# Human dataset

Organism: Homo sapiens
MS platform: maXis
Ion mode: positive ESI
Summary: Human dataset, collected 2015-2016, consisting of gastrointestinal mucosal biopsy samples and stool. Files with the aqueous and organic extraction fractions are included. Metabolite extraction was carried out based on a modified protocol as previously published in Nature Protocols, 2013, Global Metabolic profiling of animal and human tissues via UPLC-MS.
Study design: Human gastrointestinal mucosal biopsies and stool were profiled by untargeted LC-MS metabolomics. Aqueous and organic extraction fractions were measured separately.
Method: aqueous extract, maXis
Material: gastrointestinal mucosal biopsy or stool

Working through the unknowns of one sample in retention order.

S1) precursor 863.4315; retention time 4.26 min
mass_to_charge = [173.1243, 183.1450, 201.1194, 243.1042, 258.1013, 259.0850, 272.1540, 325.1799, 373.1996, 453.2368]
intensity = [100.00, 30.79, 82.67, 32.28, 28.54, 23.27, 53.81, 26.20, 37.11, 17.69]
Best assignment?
No confident formula. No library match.

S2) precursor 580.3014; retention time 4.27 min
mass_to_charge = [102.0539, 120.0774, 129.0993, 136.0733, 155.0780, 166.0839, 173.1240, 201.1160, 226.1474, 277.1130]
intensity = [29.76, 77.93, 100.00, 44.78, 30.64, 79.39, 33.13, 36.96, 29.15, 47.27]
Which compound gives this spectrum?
Fragments with one fitting formula: 102.0539 C4H8NO2+. No confident formula. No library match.

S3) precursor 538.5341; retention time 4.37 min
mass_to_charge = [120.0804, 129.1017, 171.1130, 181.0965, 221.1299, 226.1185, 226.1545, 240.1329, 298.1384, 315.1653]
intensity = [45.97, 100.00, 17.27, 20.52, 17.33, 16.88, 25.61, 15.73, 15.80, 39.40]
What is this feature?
No confident formula. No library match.

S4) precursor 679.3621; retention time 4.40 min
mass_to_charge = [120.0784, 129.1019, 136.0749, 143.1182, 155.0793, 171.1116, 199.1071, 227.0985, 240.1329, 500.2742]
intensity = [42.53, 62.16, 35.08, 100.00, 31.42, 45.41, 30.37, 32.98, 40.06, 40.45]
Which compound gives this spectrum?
Fragments with one fitting formula: 143.1182 C7H15N2O+. No confident formula. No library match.

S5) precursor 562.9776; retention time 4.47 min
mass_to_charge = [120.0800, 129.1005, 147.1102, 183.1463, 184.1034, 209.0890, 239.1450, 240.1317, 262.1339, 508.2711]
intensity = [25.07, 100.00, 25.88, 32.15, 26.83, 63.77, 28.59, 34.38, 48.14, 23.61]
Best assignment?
No confident formula. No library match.

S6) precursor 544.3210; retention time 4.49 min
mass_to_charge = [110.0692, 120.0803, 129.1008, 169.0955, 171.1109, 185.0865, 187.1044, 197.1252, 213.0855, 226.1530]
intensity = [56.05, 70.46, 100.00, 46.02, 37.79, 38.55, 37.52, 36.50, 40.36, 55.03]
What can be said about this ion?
No confident formula. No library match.

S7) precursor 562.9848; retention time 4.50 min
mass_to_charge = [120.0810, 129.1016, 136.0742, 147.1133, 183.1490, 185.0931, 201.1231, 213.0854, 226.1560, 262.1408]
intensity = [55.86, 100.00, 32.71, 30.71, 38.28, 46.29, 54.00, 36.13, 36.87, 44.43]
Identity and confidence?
No confident formula. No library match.

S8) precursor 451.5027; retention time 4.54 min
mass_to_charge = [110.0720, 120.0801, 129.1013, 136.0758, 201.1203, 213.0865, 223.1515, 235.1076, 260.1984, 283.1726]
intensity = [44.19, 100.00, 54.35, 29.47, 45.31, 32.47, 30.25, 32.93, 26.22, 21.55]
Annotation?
Fragments with one fitting formula: 136.0758 C8H10NO+. Commonly read as 136.0758 (tyrosine immonium), though other structures fit. No confident formula. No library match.

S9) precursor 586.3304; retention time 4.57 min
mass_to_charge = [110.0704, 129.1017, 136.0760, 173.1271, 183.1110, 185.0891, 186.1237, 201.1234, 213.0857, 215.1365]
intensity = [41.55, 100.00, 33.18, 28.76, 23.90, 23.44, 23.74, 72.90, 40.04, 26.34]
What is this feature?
Fragments with one fitting formula: 136.0760 C8H10NO+, 110.0704 C5H8N3+. Commonly read as 136.0760 (tyrosine immonium), 110.0704 (histidine immonium), though other structures fit. No confident formula. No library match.

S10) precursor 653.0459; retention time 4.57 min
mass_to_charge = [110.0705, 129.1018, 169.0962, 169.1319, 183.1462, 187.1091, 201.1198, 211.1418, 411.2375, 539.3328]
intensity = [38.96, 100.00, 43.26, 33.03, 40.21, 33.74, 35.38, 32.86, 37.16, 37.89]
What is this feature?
Fragments with one fitting formula: 110.0705 C5H8N3+. Commonly read as 110.0705 (histidine immonium), though other structures fit. No confident formula. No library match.

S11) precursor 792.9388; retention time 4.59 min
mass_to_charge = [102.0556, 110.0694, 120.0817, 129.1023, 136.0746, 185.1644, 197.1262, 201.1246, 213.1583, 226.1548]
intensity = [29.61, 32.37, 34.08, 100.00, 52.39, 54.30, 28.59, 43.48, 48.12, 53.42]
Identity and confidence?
Fragments with one fitting formula: 102.0556 C4H8NO2+. No confident formula. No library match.

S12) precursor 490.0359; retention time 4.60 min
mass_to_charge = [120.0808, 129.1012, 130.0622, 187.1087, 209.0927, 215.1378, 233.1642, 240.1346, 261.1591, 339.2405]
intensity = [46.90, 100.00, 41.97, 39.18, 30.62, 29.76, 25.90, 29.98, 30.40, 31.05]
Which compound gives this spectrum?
No confident formula. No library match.

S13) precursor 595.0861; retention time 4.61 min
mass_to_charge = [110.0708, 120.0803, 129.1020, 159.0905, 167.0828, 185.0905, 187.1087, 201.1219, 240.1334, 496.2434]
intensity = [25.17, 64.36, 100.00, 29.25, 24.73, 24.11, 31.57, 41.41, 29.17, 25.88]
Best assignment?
No confident formula. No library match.

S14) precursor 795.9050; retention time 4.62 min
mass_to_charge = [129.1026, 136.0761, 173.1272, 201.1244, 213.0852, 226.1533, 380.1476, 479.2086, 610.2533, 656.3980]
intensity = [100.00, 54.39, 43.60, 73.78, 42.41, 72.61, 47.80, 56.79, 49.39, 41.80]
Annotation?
Fragments with one fitting formula: 136.0761 C8H10NO+. Commonly read as 136.0761 (tyrosine immonium), though other structures fit. No confident formula. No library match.

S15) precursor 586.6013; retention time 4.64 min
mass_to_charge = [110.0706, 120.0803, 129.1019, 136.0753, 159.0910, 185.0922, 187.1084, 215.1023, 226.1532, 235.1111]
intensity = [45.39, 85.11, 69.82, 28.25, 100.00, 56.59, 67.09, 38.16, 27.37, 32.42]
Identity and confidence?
Fragments with one fitting formula: 159.0910 C10H11N2+. Commonly read as 159.0910 (tryptophan immonium), though other structures fit. No confident formula. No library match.

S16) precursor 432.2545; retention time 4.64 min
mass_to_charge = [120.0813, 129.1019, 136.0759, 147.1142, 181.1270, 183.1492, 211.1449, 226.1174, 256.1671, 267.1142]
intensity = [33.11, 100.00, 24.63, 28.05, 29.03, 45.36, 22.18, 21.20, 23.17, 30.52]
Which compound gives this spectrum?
Fragments with one fitting formula: 136.0759 C8H10NO+. Commonly read as 136.0759 (tyrosine immonium), though other structures fit. No confident formula. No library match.

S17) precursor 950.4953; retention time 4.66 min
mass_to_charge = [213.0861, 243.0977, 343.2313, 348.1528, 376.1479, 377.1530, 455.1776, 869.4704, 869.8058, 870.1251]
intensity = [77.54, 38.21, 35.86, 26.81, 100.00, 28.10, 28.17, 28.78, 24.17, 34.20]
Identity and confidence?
No confident formula. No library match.

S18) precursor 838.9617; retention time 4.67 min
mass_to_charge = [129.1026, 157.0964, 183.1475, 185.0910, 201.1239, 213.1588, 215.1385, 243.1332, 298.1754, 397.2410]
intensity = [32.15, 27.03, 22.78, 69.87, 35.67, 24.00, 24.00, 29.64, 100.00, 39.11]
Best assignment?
No confident formula. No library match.

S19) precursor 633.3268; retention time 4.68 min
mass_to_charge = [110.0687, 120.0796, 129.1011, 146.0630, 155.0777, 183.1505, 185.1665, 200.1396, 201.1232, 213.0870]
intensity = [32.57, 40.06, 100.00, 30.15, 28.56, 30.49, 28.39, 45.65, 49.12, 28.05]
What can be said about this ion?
Best ion formula, uncertain: C33H46N4NaO7+. Another ion of the same compound would help confirm this. Estimated probability 0.65.
Fragment ions: 110.0687 C3H9N3Na+

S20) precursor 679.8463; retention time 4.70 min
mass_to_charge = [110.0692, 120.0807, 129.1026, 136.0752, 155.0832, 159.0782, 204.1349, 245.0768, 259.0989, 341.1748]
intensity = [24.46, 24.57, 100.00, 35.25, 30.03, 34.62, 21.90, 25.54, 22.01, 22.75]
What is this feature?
No confident formula. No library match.

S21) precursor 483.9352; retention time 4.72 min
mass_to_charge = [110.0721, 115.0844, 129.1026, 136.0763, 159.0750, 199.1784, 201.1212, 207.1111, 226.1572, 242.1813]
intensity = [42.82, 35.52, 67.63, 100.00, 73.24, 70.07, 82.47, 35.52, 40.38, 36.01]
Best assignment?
Fragments with one fitting formula: 136.0763 C8H10NO+. Commonly read as 136.0763 (tyrosine immonium), though other structures fit. No confident formula. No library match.

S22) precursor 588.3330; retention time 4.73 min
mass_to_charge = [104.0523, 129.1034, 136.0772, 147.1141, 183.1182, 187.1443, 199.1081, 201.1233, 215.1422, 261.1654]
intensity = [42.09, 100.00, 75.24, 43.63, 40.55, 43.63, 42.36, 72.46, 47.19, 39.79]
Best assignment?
No confident formula. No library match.

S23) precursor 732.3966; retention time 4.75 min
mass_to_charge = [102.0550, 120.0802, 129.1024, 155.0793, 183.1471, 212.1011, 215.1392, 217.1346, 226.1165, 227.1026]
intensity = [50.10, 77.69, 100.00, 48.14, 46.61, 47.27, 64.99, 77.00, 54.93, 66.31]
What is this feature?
Fragments with one fitting formula: 102.0550 C4H8NO2+. No confident formula. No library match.

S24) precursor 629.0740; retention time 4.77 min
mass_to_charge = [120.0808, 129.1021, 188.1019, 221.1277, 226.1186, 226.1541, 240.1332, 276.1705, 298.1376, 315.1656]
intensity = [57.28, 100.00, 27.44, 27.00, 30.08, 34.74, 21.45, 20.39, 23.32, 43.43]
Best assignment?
No confident formula. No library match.

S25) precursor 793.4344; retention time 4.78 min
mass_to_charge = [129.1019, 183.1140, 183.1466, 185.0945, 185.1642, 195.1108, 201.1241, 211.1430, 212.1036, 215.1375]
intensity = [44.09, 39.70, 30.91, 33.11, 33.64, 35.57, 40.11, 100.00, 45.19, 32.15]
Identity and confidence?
No confident formula. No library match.

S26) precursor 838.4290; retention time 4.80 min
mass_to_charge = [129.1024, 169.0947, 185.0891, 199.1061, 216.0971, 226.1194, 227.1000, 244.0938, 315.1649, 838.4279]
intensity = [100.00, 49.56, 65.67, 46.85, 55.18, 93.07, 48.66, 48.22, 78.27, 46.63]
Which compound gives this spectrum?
No confident formula. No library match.

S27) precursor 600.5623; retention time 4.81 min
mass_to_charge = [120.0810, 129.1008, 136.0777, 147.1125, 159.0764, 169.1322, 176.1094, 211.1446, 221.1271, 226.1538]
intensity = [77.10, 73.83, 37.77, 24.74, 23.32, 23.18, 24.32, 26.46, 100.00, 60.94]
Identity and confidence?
No confident formula. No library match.

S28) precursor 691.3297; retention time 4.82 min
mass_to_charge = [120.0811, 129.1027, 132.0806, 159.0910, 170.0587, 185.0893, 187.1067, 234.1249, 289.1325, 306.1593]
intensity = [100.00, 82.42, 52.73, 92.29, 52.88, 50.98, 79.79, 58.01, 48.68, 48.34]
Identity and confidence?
Fragments with one fitting formula: 159.0910 C10H11N2+, 132.0806 C9H10N+. Commonly read as 159.0910 (tryptophan immonium), though other structures fit. No confident formula. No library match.

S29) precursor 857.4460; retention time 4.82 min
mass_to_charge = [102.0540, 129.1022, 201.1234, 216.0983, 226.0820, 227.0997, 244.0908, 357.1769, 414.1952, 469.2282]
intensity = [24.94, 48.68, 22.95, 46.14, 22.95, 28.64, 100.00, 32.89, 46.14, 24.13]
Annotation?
Fragments with one fitting formula: 102.0540 C4H8NO2+. No confident formula. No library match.

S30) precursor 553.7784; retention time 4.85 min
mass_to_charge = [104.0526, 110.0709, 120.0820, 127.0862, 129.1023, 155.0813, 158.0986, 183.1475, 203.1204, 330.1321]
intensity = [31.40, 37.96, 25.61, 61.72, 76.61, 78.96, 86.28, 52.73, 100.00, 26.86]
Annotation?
No confident formula. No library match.

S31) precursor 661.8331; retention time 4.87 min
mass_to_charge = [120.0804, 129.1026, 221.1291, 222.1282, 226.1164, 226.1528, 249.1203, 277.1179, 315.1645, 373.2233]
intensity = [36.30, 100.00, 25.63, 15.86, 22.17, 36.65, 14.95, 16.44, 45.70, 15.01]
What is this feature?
No confident formula. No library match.

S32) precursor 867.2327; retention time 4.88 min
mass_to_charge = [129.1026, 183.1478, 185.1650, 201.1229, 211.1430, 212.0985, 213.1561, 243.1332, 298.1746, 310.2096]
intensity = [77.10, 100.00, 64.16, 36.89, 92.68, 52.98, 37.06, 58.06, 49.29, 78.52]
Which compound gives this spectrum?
No confident formula. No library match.

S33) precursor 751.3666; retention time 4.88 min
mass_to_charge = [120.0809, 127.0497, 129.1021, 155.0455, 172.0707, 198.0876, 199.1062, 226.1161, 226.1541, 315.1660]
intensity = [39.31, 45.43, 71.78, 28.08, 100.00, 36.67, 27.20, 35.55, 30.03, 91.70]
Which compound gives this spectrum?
Fragments with one fitting formula: 127.0497 C5H7N2O2+. No confident formula. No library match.

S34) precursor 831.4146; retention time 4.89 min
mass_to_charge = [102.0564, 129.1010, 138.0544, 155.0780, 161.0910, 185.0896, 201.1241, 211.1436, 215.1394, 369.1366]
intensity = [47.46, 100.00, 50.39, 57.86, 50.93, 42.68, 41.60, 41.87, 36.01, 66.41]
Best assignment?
Fragments with one fitting formula: 161.0910 C6H13N2O3+. No confident formula. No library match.
